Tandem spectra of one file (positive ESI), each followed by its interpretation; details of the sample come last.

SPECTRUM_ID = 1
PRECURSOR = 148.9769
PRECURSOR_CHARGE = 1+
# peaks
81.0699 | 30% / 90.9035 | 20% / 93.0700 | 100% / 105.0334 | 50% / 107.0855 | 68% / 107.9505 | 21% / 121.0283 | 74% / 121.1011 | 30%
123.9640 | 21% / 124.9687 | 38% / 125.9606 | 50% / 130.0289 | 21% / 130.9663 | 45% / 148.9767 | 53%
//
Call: Neutral losses: H2O to 130.9663. Retention time: 6.6 min.

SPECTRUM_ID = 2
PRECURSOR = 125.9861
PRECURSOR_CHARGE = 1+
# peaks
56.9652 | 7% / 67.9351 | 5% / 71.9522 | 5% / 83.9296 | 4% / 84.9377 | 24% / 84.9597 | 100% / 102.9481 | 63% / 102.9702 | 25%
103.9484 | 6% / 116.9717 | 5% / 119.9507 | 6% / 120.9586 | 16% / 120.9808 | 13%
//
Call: Reads as inorganic or metal-containing ion. (p = 0.80). Retention time: 6.8 min.

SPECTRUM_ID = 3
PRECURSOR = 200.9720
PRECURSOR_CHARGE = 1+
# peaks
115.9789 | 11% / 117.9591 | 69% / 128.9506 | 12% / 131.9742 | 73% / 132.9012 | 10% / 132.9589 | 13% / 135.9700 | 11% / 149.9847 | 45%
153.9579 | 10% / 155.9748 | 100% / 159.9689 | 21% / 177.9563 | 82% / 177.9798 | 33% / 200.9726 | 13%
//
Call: Reads as inorganic or metal-containing ion. (p = 0.80). Retention time: 6.3 min.

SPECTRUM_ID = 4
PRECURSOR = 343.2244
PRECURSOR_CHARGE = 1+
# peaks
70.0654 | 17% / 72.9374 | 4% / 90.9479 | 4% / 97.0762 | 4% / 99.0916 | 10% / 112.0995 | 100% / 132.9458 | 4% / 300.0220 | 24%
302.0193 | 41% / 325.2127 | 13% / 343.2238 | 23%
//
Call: Small ions: 99.0916 C5H11N2+, 70.0654 C4H8N+. Retention time: 6.6 min.

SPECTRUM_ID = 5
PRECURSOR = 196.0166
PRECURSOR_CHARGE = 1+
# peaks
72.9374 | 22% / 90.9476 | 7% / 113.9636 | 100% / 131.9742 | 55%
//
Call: Reads as inorganic or metal-containing ion. (p = 0.80). Retention time: 6.3 min.

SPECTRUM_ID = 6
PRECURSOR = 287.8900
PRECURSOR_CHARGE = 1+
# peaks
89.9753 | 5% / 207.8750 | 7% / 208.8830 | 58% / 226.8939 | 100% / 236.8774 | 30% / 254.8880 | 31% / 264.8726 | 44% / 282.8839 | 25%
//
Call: Reads as inorganic or metal-containing ion. (p = 0.80). Retention time: 6.5 min.

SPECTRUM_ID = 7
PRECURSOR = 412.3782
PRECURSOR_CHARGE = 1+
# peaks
57.0702 | 5% <C4H9+> / 62.0604 | 19% <C2H8NO+> / 85.0647 | 11% <C5H9O+> / 102.0914 | 20% <C5H12NO+> / 255.2315 | 63% <C16H31O2+> / 272.2577 | 15% <C16H34NO2+> / 312.2890 | 88% <C19H38NO2+> / 313.2926 | 8%
412.3784 | 100% <C25H50NO3+ (precursor)>
//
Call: Ion C25H50NO3+, likely [M+H]+ of C25H49NO3; structure open. (p = 0.89). Retention time: 6.5 min.
Possible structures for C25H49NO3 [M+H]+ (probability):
- CCCCCCCCCCCCCC(=O)OCCN1C(C)(C)CC(O)CC1(C)C (in silico), p=0.18
- other, p=0.82

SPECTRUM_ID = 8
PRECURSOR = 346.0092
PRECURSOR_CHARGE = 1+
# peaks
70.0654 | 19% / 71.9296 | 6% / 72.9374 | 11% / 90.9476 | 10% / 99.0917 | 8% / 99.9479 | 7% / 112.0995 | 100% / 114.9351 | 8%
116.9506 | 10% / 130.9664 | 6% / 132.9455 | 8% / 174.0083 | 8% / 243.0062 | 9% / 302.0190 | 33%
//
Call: Probably not a sample metabolite as such: iron adduct ion, FeC10H14N2O8+. (p = 0.67). Retention time: 6.7 min.

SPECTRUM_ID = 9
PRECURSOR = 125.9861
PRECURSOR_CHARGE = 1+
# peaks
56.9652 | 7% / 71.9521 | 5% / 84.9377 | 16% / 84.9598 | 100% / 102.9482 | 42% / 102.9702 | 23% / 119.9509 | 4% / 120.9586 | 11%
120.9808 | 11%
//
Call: Reads as inorganic or metal-containing ion. (p = 0.80). Retention time: 6.3 min.

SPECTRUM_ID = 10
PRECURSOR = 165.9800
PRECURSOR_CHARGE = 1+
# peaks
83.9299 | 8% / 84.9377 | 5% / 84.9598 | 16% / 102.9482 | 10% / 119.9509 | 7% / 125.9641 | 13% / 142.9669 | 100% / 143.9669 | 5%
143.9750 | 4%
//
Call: Reads as inorganic or metal-containing ion. (p = 0.80). Retention time: 6.3 min.

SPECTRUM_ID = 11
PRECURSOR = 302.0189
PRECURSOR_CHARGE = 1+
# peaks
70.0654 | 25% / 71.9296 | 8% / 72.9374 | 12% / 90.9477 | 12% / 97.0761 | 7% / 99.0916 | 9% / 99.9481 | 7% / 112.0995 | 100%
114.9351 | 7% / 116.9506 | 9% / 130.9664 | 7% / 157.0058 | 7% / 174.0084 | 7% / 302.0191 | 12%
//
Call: Small ions: 99.0916 C5H11N2+, 97.0761 C5H9N2+, 70.0654 C4H8N+. Retention time: 6.7 min.

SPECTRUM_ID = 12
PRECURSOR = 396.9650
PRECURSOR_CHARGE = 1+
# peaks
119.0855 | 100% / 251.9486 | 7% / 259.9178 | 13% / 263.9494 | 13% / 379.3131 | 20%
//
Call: Reads as inorganic or metal-containing ion. (p = 0.80). Retention time: 6.6 min.

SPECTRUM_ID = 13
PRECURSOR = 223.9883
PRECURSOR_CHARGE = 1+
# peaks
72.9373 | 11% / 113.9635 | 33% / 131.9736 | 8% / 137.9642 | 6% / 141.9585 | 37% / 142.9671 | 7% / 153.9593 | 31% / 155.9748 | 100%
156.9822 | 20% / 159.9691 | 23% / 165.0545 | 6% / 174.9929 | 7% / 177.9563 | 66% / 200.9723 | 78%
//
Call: Reads as inorganic or metal-containing ion. (p = 0.80). Retention time: 6.8 min.

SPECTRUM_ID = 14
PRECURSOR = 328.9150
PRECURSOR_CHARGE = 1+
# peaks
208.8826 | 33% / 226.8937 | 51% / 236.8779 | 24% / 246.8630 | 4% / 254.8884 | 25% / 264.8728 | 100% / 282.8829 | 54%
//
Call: Reads as inorganic or metal-containing ion. (p = 0.80). Retention time: 6.4 min.

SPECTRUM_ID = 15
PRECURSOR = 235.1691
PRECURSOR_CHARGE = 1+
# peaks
57.0703 | 22% <C4H9+ (piece *C(C)(C)C)> / 67.0545 | 2% <C5H7+> / 81.0699 | 5% <C6H9+> / 93.0697 | 1% <C7H9+> / 95.0855 | 5% <C7H11+> / 109.1013 | 2% <C8H13+> / 121.1010 | 1% <C9H13+> / 135.1162 | 1% <C10H15+>
179.1066 | 23% <C11H15O2+ (piece *c1cc(C=O)cc(C(C)(C)C)c1O)> / 188.9241 | 1% / 193.9299 | 6% / 211.9411 | 6% / 217.1947 | 2% / 235.1692 | 100% <C15H23O2+ (precursor)>
//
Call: Likely 3,5-Ditert-butyl-4-hydroxybenzaldehyde, CC(C)(C)c1cc(C=O)cc(C(C)(C)C)c1O (C15H22O2, [M+H]+). (p = 0.81). Retention time: 6.3 min.
Possible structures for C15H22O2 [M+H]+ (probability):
- 3,5-Ditert-butyl-4-hydroxybenzaldehyde, CC(C)(C)c1cc(C=O)cc(C(C)(C)C)c1O, p=0.81
- 3,5-Di-tert-butylsalicylaldehyde, CC(C)(C)c1cc(C=O)c(O)c(C(C)(C)C)c1, p=0.06
- other, p=0.13

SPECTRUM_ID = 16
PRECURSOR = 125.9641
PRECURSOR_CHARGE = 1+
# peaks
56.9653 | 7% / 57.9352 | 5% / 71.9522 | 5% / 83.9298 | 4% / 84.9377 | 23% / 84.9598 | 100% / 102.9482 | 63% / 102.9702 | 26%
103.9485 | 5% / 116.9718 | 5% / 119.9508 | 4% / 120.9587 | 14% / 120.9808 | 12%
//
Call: Reads as inorganic or metal-containing ion. (p = 0.80). Retention time: 6.7 min.

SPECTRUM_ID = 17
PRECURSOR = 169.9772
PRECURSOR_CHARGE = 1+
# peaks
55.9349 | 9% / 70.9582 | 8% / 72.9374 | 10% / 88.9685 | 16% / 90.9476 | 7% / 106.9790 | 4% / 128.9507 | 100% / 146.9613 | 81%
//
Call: Reads as inorganic or metal-containing ion. (p = 0.80). Retention time: 6.7 min.

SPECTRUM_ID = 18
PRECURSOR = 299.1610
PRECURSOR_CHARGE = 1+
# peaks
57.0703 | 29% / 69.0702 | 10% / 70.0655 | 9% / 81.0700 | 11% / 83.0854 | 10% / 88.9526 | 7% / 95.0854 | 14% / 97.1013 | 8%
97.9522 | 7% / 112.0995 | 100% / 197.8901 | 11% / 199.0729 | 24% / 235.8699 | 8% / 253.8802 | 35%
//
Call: Tentative composition C12H28O6P+. This scan alone may not settle the call. Some main peaks are unassigned, so the spectrum may be mixed. Retention time: 6.6 min.

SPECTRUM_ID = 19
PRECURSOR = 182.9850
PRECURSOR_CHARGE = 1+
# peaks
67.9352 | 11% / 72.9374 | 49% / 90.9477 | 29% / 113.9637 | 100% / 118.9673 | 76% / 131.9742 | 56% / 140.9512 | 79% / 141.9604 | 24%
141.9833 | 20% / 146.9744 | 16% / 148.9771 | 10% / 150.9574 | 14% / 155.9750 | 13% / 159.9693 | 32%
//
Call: Reads as inorganic or metal-containing ion. (p = 0.80). Retention time: 6.7 min.

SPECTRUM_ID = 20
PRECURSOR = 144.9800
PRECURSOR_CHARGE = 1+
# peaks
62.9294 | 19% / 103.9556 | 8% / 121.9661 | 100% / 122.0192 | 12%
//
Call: Reads as inorganic or metal-containing ion. (p = 0.80). Retention time: 6.6 min.

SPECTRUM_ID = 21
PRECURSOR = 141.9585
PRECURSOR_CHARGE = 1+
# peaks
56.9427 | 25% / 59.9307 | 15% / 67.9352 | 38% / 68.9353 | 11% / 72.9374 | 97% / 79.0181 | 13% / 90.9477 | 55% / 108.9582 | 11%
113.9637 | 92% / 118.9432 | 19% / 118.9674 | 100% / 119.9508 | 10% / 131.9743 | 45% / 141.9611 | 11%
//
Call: Reads as inorganic or metal-containing ion. (p = 0.80). Retention time: 6.4 min.

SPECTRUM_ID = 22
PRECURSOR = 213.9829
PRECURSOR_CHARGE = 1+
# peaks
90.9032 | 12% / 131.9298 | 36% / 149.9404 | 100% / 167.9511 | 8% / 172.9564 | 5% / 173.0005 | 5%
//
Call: Reads as inorganic or metal-containing ion. (p = 0.80). Retention time: 6.4 min.

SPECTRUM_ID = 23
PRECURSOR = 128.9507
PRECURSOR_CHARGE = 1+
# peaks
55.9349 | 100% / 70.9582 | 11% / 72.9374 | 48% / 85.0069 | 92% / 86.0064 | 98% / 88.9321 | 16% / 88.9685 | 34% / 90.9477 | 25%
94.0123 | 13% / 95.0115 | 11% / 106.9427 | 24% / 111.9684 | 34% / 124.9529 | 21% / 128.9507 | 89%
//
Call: Reads as inorganic or metal-containing ion. (p = 0.80). Retention time: 6.7 min.

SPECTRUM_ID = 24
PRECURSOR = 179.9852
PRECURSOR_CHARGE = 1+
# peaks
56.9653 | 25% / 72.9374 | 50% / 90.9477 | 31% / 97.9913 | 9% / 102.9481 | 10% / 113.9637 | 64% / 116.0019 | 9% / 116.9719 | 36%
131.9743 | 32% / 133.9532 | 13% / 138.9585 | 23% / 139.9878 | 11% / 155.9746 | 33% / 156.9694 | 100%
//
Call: Probably not a sample metabolite as such: iron adduct ion, FeC5H6N3O+. (p = 0.94). Retention time: 6.7 min.

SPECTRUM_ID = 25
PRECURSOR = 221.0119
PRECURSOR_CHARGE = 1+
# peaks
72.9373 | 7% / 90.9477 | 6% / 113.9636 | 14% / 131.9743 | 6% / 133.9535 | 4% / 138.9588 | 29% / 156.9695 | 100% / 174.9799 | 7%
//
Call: Reads as inorganic or metal-containing ion. (p = 0.80). Retention time: 6.7 min.

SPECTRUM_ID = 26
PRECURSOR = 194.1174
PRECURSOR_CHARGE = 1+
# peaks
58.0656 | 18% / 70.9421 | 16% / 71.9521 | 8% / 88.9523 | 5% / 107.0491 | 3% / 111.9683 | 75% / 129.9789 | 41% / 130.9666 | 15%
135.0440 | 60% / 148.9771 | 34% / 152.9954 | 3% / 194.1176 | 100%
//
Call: The ion is C11H16NO2+. Some main peaks are unassigned, so the spectrum may be mixed. Retention time: 6.7 min.

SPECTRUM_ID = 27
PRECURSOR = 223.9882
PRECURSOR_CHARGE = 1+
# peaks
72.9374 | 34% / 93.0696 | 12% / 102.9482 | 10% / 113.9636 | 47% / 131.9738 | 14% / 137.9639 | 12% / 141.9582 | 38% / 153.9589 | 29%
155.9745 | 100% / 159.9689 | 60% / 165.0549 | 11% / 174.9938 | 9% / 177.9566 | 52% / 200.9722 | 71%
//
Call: Reads as inorganic or metal-containing ion. (p = 0.80). Retention time: 6.3 min.

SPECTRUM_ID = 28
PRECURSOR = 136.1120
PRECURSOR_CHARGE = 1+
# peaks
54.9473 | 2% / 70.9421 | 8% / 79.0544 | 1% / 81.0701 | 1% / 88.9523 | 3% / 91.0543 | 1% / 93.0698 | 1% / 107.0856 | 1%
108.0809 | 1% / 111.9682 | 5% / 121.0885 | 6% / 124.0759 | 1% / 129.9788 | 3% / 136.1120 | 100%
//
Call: The ion is C9H14N+. Retention time: 6.8 min.

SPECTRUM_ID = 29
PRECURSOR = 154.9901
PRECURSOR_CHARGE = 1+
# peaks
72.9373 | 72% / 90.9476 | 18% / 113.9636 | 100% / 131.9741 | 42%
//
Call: Reads as inorganic or metal-containing ion. (p = 0.80). Retention time: 6.4 min.

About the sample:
Source: Rattus norvegicus
Instrument: Q Exactive
Preparation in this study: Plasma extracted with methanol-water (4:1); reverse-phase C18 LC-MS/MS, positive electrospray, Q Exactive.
Treatment: prebiotic diet
Time: day 60
Latitude and longitude as deposited: 40.10 N, 102.50 W
Strain: Sprague-Dawley
Material: blood plasma
Method: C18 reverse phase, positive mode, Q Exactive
Light cycle: normal light-dark
Extract: methanol-water (4:1)
Study: ONR Primary - Rat - plasma
Tags: GNPS, ONR, sleep, metabolomics
Accession: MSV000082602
